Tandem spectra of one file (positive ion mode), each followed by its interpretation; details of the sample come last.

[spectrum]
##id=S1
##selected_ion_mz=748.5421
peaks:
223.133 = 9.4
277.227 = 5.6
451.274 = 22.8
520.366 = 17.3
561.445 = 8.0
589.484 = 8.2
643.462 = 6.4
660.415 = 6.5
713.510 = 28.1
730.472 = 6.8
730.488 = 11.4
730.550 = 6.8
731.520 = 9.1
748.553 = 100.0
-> Mass differences fit NH3 to 731.520, H2O + NH3 to 713.510. RT 4.3 min.

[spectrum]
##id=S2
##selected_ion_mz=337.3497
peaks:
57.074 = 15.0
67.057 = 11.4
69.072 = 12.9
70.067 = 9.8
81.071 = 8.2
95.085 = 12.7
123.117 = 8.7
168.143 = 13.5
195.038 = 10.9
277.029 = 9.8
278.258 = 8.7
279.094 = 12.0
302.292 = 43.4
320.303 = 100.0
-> Fragments with one fitting formula: 123.117 C9H15+, 95.085 C7H11+, 81.071 C6H9+. RT 3.9 min.

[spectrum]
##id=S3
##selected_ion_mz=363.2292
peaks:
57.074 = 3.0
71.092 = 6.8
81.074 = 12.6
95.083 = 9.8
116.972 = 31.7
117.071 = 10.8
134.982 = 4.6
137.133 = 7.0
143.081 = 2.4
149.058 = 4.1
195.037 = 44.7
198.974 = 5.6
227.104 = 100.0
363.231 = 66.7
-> Fragments with one fitting formula: 137.133 C10H17+, 117.071 C9H9+. RT 4.2 min.

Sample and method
Organism listed for the study: Homo sapiens/Rattus norvegicus
Sample: method: QTOF positive mode
Project: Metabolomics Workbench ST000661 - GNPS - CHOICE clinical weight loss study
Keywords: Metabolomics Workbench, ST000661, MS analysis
